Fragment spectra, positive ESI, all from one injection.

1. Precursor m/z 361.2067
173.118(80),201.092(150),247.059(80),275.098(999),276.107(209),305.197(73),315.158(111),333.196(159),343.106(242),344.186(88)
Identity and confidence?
Tentatively heptyl(triphenyl)phosphanium, CCCCCCC[P+](c1ccccc1)(c1ccccc1)c1ccccc1 (C25H30P, [M]+). Estimated probability 0.65. Retention time: 9.1 min.
Peak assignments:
- m/z 275.098 C19H16P+ (C6H14 lost)
Chance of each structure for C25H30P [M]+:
- heptyl(triphenyl)phosphanium, CCCCCCC[P+](c1ccccc1)(c1ccccc1)c1ccccc1, p=65%
- not listed, p=35%

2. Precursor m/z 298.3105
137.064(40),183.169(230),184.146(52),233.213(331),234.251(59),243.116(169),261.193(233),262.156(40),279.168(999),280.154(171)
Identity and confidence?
Ion formula probably C19H40NO+. Much of the strong signal is not assigned to this ion. Retention time: 11.0 min.

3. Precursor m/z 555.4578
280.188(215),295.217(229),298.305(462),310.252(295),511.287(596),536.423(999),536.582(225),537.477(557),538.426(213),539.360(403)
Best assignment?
Ion formula probably C33H63O6+. A better scan would help confirm this. Much of the strong signal is not assigned to this ion. Retention time: 17.0 min.

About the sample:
Source: Fungi
Acquired on: amaZon X
Preparation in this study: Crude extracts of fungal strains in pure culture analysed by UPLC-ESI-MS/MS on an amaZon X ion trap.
This injection: setting: root endosphere isolate; material: crude extract of pure fungal culture; method: UPLC-ESI-MS/MS, amaZon X
Data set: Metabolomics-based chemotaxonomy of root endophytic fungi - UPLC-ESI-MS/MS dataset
Keywords: Endophytes, Fungi
